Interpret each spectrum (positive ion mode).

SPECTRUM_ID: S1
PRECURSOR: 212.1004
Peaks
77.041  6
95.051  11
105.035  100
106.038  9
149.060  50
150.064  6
Likely 2-(2-Hydroxyethoxy)ethyl benzoate, O=C(OCCOCCO)c1ccccc1 (C11H14O4, [M+H]+). Class: Benzene and substituted derivatives. What was isolated is the M+1 isotope of that ion. (p = 0.71). tR 3.7 min.

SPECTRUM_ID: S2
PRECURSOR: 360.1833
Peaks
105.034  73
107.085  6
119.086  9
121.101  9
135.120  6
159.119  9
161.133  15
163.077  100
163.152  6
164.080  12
[M+NH4]+ of C20H22O5; best candidate, uncertain: Di(propylene glycol) dibenzoate, CC(COCC(C)OC(=O)c1ccccc1)OC(=O)c1ccccc1. Class: Benzene and substituted derivatives. (p = 0.61). tR 3.8 min.
Annotated peaks: 105.034: C7H5O+; 107.085: C8H11+; 119.086: C9H11+; 121.101: C9H13+; 161.133: C12H17+; 163.077: C10H11O2+
Structure candidates for C20H22O5 [M+NH4]+, most likely first: Di(propylene glycol) dibenzoate, CC(COCC(C)OC(=O)c1ccccc1)OC(=O)c1ccccc1, p=0.61; 2-(2-benzoyloxypropoxy)propyl benzoate, CC(COC(=O)c1ccccc1)OCC(C)OC(=O)c1ccccc1, p=0.14; 2-(1-benzoyloxypropan-2-yloxy)propyl benzoate, CC(COC(=O)c1ccccc1)OC(C)COC(=O)c1ccccc1, p=0.06; 3-(3-benzoyloxypropoxy)propyl benzoate, O=C(OCCCOCCCOC(=O)c1ccccc1)c1ccccc1, p=0.04; something else, p=0.15

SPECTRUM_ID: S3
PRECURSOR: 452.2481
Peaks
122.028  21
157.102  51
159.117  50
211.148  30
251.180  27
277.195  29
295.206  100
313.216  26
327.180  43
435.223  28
Likely formula C24H37NO5S ([M+H]+, ion C24H38NO5S+). Class: Steroids and steroid derivatives. (p = 0.73). tR 3.8 min.
Annotated peaks: 122.028: C3H8NO2S+; 157.102: C12H13+; 159.117: C12H15+; 211.148: C16H19+; 251.180: C19H23+; 277.195: C21H25+; 295.206: C21H27O+; 313.216: C21H29O2+; 327.180: C21H27OS+; 435.223: C24H35O5S+ loss of NH3

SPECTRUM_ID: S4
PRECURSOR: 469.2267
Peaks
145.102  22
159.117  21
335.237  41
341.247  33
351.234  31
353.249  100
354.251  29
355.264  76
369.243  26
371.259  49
Small ions: 159.117 C12H15+, 145.102 C11H13+. tR 3.8 min.

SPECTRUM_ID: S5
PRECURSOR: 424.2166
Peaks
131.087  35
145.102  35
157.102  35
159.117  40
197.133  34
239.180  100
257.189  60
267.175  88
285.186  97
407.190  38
Best ion formula, uncertain: C22H34NO5S+. (p = 0.79). tR 3.8 min.
Annotated peaks: 131.087: C10H11+; 145.102: C11H13+; 157.102: C12H13+; 159.117: C12H15+; 197.133: C15H17+; 239.180: C18H23+; 257.189: C18H25O+; 267.175: C19H23O+; 285.186: C19H25O2+; 407.190: C22H31O5S+ loss of NH3

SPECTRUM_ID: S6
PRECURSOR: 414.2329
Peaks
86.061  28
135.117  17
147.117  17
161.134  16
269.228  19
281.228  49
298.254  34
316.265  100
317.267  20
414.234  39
Best ion formula, uncertain: C21H36NO5S+. Class: Steroids and steroid derivatives. (p = 0.65). tR 3.9 min.
Annotated peaks: 86.061: C4H8NO+; 135.117: C10H15+; 147.117: C11H15+; 161.134: C12H17+; 269.228: C20H29+; 316.265: C21H34NO+ loss of H2O4S; 414.234: precursor

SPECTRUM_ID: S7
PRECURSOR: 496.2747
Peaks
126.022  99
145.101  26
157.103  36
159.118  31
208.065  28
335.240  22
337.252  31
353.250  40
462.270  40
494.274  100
Ion formula C26H42NO6S+; adduct and structure open. Class: Steroids and steroid derivatives. (p = 0.98). tR 3.9 min.
Annotated peaks: 126.022: C2H8NO3S+; 145.101: C11H13+; 159.118: C12H15+; 208.065: C7H14NO4S+; 337.252: C24H33O+

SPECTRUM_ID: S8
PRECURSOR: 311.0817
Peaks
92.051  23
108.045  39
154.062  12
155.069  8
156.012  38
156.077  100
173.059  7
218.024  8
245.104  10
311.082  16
Likely Sulfadimethoxine, COc1cc(NS(=O)(=O)c2ccc(N)cc2)nc(OC)n1 (C12H14N4O4S, [M+H]+). Class: Benzene and substituted derivatives. (p = 0.79). tR 3.9 min.
Annotated peaks: 92.051: C6H6N+ (*c1ccc(N)cc1); 108.045: C6H6NO+; 154.062: C6H8N3O2+ (*Nc1cc(OC)nc(OC)n1); 156.012: C6H6NO2S+ (*S(=O)(=O)c1ccc(N)cc1); 156.077: C6H10N3O2+ (*Nc1cc(OC)nc(OC)n1); 218.024: C6H8N3O4S+ (*S(=O)(=O)Nc1cc(OC)nc(OC)n1); 245.104: C12H13N4O2+ loss of H2O2S; 311.082: precursor
Structure candidates for C12H14N4O4S [M+H]+, most likely first: Sulfadimethoxine, COc1cc(NS(=O)(=O)c2ccc(N)cc2)nc(OC)n1, p=0.79; sulphamoprine, COc1cc(OC)nc(NS(=O)(=O)c2ccc(N)cc2)n1, p=0.09; Sulfadoxine, COc1ncnc(NS(=O)(=O)c2ccc(N)cc2)c1OC, p=0.05; something else, p=0.07

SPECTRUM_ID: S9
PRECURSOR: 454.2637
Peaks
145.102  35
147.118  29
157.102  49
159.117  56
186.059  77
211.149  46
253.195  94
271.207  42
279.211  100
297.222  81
Likely formula C24H39NO5S ([M+H]+, ion C24H40NO5S+). Class: Steroids and steroid derivatives. (p = 0.72). tR 3.9 min.
Annotated peaks: 145.102: C11H13+; 147.118: C11H15+; 157.102: C12H13+; 159.117: C12H15+; 186.059: C8H12NO2S+; 211.149: C16H19+; 253.195: C19H25+; 271.207: C19H27O+; 279.211: C21H27+; 297.222: C21H29O+

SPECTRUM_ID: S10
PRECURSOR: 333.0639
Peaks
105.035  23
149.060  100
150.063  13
Likely Sulfadimethoxine, COc1cc(NS(=O)(=O)c2ccc(N)cc2)nc(OC)n1 (C12H14N4O4S, [M+Na]+). Class: Benzene and substituted derivatives. Another ion of the same compound would help confirm this. (p = 0.74). tR 3.9 min.
Annotated peaks: 105.035: C7H5O+; 149.060: C9H9O2+

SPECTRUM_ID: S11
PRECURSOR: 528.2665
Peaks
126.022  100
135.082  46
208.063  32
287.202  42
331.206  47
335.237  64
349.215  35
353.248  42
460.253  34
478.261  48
Likely formula C26H41NO8S ([M+H]+, ion C26H42NO8S+). Class: Steroids and steroid derivatives. (p = 0.74). tR 3.9 min.
Annotated peaks: 126.022: C2H8NO3S+; 135.082: C9H11O+; 208.063: C7H14NO4S+; 287.202: C19H27O2+; 331.206: C24H27O+; 335.237: C24H31O+; 349.215: C24H29O2+; 353.248: C24H33O2+

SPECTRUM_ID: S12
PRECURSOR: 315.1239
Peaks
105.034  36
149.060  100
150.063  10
[M+H]+ of C18H18O5; best candidate, uncertain: Diethylene glycol dibenzoate, O=C(OCCOCCOC(=O)c1ccccc1)c1ccccc1. (p = 0.56). tR 4.0 min.
Annotated peaks: 105.034: C7H5O+; 149.060: C9H9O2+
Structure candidates for C18H18O5 [M+H]+, most likely first: Diethylene glycol dibenzoate, O=C(OCCOCCOC(=O)c1ccccc1)c1ccccc1, p=0.56; something else, p=0.44

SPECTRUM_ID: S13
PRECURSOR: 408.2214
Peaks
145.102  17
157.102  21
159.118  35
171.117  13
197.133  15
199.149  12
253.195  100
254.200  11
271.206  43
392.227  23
Best ion formula, uncertain: C22H34NO4S+. This scan alone may not settle the call. (p = 0.76). tR 4.0 min.
Annotated peaks: 145.102: C11H13+; 157.102: C12H13+; 159.118: C12H15+; 171.117: C13H15+; 197.133: C15H17+; 199.149: C15H19+; 253.195: C19H25+; 271.206: C19H27O+

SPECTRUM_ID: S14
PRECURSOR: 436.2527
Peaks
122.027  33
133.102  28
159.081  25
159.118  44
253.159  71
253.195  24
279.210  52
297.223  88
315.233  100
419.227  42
[M+H]+ of C24H37NO4S; a weak lead is CC(=O)C1C(SCC(N)C(=O)O)CC2C3CC=C4CC(O)CCC4(C)C3CCC21C or something close to it. (p = 0.50). tR 4.1 min.
Annotated peaks: 122.027: C3H8NO2S+; 133.102: C10H13+; 159.081: C11H11O+; 159.118: C12H15+; 253.159: C18H21O+; 253.195: C19H25+; 279.210: C21H27+; 297.223: C21H29O+; 315.233: C21H31O2+; 419.227: C24H35O4S+ loss of NH3
Structure candidates for C24H37NO4S [M+H]+, most likely first: CC(=O)C1C(SCC(N)C(=O)O)CC2C3CC=C4CC(O)CCC4(C)C3CCC21C, p=0.32; something else, p=0.68

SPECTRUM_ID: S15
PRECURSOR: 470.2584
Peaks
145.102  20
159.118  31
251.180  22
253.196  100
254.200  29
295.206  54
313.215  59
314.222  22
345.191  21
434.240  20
Small ions: 159.118 C12H15+, 145.102 C11H13+. tR 4.1 min.

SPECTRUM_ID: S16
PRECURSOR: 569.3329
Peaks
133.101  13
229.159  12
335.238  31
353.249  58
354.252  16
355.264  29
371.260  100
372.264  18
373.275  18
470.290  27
Best ion formula, uncertain: C30H49O10+. Class: Steroids and steroid derivatives. (p = 0.67). tR 4.1 min.
Annotated peaks: 133.101: C10H13+; 229.159: C16H21O+; 355.264: C24H35O2+; 371.260: C24H35O3+; 373.275: C24H37O3+

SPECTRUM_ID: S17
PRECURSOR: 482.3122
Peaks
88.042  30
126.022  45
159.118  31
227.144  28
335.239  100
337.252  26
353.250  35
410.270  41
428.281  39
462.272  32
Best ion formula, uncertain: C26H44NO7+. Another ion of the same compound would help confirm this. (p = 0.74). tR 4.1 min.
Annotated peaks: 159.118: C12H15+; 227.144: C16H19O+; 335.239: C24H31O+; 337.252: C24H33O+; 353.250: C24H33O2+; 410.270: C26H36NO3+ loss of H8O4; 428.281: C26H38NO4+ loss of 3 H2O

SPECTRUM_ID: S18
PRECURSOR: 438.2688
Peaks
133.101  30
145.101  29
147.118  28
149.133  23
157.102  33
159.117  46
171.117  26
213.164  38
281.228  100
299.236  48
Likely formula C24H39NO4S ([M+H]+, ion C24H40NO4S+). Class: Steroids and steroid derivatives. (p = 0.85). tR 4.2 min.
Annotated peaks: 133.101: C10H13+; 145.101: C11H13+; 147.118: C11H15+; 149.133: C11H17+; 157.102: C12H13+; 159.117: C12H15+; 171.117: C13H15+; 213.164: C16H21+; 281.228: C21H29+; 299.236: C21H31O+

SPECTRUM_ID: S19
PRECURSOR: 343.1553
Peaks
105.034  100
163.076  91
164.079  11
[M+H]+ of C20H22O5; best candidate, uncertain: Di(propylene glycol) dibenzoate, CC(COCC(C)OC(=O)c1ccccc1)OC(=O)c1ccccc1. Class: Benzene and substituted derivatives. (p = 0.61). tR 4.2 min.
Annotated peaks: 105.034: C7H5O+; 163.076: C10H11O2+
Structure candidates for C20H22O5 [M+H]+, most likely first: Di(propylene glycol) dibenzoate, CC(COCC(C)OC(=O)c1ccccc1)OC(=O)c1ccccc1, p=0.61; 2-(2-benzoyloxypropoxy)propyl benzoate, CC(COC(=O)c1ccccc1)OCC(C)OC(=O)c1ccccc1, p=0.11; 3-(3-benzoyloxypropoxy)propyl benzoate, O=C(OCCCOCCCOC(=O)c1ccccc1)c1ccccc1, p=0.10; 2-(1-benzoyloxypropan-2-yloxy)propyl benzoate, CC(COC(=O)c1ccccc1)OC(C)COC(=O)c1ccccc1, p=0.09; something else, p=0.09

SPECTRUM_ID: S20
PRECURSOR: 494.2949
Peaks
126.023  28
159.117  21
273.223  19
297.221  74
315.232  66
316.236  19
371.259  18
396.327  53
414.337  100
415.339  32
Best ion formula, uncertain: C27H44NO5S+. (p = 0.59). tR 4.3 min.
Annotated peaks: 126.023: C2H8NO3S+; 159.117: C12H15+; 273.223: C19H29O+; 297.221: C21H29O+; 315.232: C21H31O2+; 371.259: C24H35O3+; 396.327: C27H42NO+ loss of H2O4S; 414.337: C27H44NO2+ loss of SO3

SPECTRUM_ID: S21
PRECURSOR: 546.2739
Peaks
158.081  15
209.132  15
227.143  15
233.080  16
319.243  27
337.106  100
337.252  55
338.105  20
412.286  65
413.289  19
Best ion formula, uncertain: C26H44NO9S+. Class: Steroids and steroid derivatives. (p = 0.67). tR 4.3 min.
Annotated peaks: 158.081: C7H12NO3+; 209.132: C16H17+; 227.143: C16H19O+; 233.080: C13H13O4+; 319.243: C24H31+; 337.252: C24H33O+; 412.286: C23H42NO3S+
Structure candidates for C26H43NO9S [M+H]+, most likely first: CC(CCC(=O)NCC(=O)O)C1CCC2C3C(O)CC4CC(OS(=O)(=O)O)CCC4(C)C3CC(O)C12C, p=0.17; CC(CCC(=O)NCC(=O)O)C1CCC2C3C(OS(=O)(=O)O)CC4CC(O)CCC4(C)C3CC(O)C12C, p=0.08; something else, p=0.75

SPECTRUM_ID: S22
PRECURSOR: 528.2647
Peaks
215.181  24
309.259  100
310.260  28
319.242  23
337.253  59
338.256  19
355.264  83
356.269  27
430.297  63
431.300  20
Likely formula C26H41NO8S ([M+H]+, ion C26H42NO8S+). Class: Steroids and steroid derivatives. (p = 0.81). tR 4.4 min.
Annotated peaks: 215.181: C16H23+; 309.259: C23H33+; 319.242: C24H31+; 337.253: C24H33O+; 355.264: C24H35O2+; 430.297: C26H40NO4+ loss of H2O4S
Structure candidates for C26H41NO8S [M+H]+, most likely first: CC(CCC(=O)NCC(=O)O)C1CCC2C3CCC4CC(OS(=O)(=O)O)CCC4(C)C3CC(=O)C12C (in silico), p=0.12; something else, p=0.88

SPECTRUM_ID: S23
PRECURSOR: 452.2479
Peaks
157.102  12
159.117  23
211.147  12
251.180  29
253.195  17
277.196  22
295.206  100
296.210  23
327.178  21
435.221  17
Likely formula C24H37NO5S ([M+H]+, ion C24H38NO5S+). Class: Steroids and steroid derivatives. (p = 0.75). tR 4.5 min.
Annotated peaks: 157.102: C12H13+; 159.117: C12H15+; 211.147: C16H19+; 251.180: C19H23+; 253.195: C19H25+; 277.196: C21H25+; 295.206: C21H27O+; 327.178: C21H27OS+; 435.221: C24H35O5S+ loss of NH3

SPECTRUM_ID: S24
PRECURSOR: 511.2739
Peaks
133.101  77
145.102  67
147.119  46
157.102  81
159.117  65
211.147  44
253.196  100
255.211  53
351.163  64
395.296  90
Likely formula C27H42O7S ([M+H]+, ion C27H43O7S+). Class: Steroids and steroid derivatives. (p = 0.75). tR 4.5 min.
Annotated peaks: 133.101: C10H13+; 145.102: C11H13+; 147.119: C11H15+; 157.102: C12H13+; 159.117: C12H15+; 211.147: C16H19+; 253.196: C19H25+; 255.211: C19H27+; 351.163: C19H27O4S+; 395.296: C24H43O2S+

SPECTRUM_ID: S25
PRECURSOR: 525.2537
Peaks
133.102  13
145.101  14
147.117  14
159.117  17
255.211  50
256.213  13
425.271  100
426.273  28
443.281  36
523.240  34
Candidate ion formulas, none certain: C27H43O6P2+, score 0.73. The first would be C27H42O6P2 as [M+H]+. Under C27H43O6P2+: fragment formulas: 255.211 C19H27+, 159.117 C12H15+, 147.117 C11H15+, 145.101 C11H13+, 133.102 C10H13+. tR 4.5 min.

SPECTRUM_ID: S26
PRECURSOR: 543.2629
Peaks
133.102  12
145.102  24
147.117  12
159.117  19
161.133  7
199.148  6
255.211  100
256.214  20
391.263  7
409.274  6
Small ions: 161.133 C12H17+, 159.117 C12H15+, 147.117 C11H15+, 145.102 C11H13+, 133.102 C10H13+. tR 4.5 min.

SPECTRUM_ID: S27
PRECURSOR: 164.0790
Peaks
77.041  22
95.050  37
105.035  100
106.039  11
Ion formula C10H11O2+; adduct and structure open. What was isolated is the M+1 isotope of that ion. (p = 0.97). tR 4.5 min.

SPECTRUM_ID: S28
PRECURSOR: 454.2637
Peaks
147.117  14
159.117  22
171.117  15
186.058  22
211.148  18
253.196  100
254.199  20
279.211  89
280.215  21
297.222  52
Likely formula C24H39NO5S ([M+H]+, ion C24H40NO5S+). Class: Steroids and steroid derivatives. (p = 0.73). tR 4.6 min.
Annotated peaks: 147.117: C11H15+; 159.117: C12H15+; 171.117: C13H15+; 186.058: C8H12NO2S+; 211.148: C16H19+; 253.196: C19H25+; 279.211: C21H27+; 297.222: C21H29O+

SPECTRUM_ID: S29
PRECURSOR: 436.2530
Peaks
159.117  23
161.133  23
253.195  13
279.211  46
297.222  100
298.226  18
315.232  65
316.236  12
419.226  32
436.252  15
Likely formula C24H37NO4S ([M+H]+, ion C24H38NO4S+). (p = 0.80). tR 4.6 min.
Annotated peaks: 159.117: C12H15+; 161.133: C12H17+; 253.195: C19H25+; 279.211: C21H27+; 297.222: C21H29O+; 315.232: C21H31O2+; 419.226: C24H35O4S+ loss of NH3; 436.252: precursor
Structure candidates for C24H37NO4S [M+H]+, most likely first: CC(=O)C1C(SCC(N)C(=O)O)CC2C3CC=C4CC(O)CCC4(C)C3CCC21C, p=0.54; something else, p=0.46

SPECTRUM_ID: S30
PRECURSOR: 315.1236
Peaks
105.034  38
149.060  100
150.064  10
[M+H]+ of C18H18O5; best candidate, uncertain: Diethylene glycol dibenzoate, O=C(OCCOCCOC(=O)c1ccccc1)c1ccccc1. (p = 0.56). tR 4.6 min.
Annotated peaks: 105.034: C7H5O+; 149.060: C9H9O2+
Structure candidates for C18H18O5 [M+H]+, most likely first: Diethylene glycol dibenzoate, O=C(OCCOCCOC(=O)c1ccccc1)c1ccccc1, p=0.56; something else, p=0.44

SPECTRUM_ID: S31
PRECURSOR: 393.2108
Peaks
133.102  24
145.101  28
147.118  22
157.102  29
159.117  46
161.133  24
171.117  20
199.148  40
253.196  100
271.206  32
Best ion formula, uncertain: C22H33O4S+. (p = 0.53). tR 4.6 min.
Annotated peaks: 133.102: C10H13+; 145.101: C11H13+; 147.118: C11H15+; 157.102: C12H13+; 159.117: C12H15+; 161.133: C12H17+; 171.117: C13H15+; 199.148: C15H19+; 253.196: C19H25+; 271.206: C19H27O+
Structure candidates for C22H32O4S [M+H]+, most likely first: C=CCS(=O)(=O)OC1CCC2(C)C(=CCC3C4CCC(=O)C4(C)CCC32)C1, p=0.07; CC12CCC(O)CC1=CCC1C2CCC2(C)C(=O)CC(SCCC(=O)O)C12, p=0.03; something else, p=0.90

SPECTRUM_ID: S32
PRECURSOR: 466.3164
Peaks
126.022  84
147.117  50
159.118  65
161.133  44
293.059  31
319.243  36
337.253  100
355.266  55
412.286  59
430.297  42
Likely glycocholic acid, CC(CCC(=O)NCC(=O)O)C1CCC2C3C(O)CC4CC(O)CCC4(C)C3CC(O)C12C or a close isomer (C26H43NO6, [M+H]+). Class: Steroids and steroid derivatives. (p = 0.89). tR 4.6 min.
Annotated peaks: 147.117: C11H15+; 159.118: C12H15+; 161.133: C12H17+; 319.243: C24H31+; 337.253: C24H33O+; 355.266: C24H35O2+; 412.286: C26H38NO3+ loss of 3 H2O; 430.297: C26H40NO4+ loss of 2 H2O
Structure candidates for C26H43NO6 [M+H]+, most likely first: CC(CCC(=O)NCC(=O)O)C1CCC2C3(O)CCC4CC(O)CCC4(C)C3CC(O)C12C, p=0.07; glycocholic acid, CC(CCC(=O)NCC(=O)O)C1CCC2C3C(O)CC4CC(O)CCC4(C)C3CC(O)C12C, p=0.04; glycohyocholic acid, CC(CCC(=O)NCC(=O)O)C1CCC2C3C(O)C(O)C4CC(O)CCC4(C)C3CCC12C, p=0.03; something else, p=0.86

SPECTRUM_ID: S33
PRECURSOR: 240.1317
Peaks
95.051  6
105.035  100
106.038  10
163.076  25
Likely formula C13H18O4 ([M+H]+, ion C13H19O4+). Class: Benzene and substituted derivatives. What was isolated is the M+1 isotope of that ion. (p = 0.93). tR 4.7 min.

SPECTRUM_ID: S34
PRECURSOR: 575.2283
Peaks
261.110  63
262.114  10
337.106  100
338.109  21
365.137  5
Best ion formula, uncertain: C31H36NaO9+. (p = 0.60). tR 4.7 min.
Annotated peaks: 261.110: C13H18NaO4+

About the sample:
Sample origin: Homo sapiens
Acquired on: maXis
Study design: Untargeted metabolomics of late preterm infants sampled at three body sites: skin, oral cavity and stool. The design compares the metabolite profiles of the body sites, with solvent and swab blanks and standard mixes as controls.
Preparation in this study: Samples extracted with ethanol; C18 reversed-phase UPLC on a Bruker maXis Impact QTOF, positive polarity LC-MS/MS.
Sample: material: feces; method: C18 RP-UPLC maXis Impact positive mode; clinical group: healthy late preterm infant
Repository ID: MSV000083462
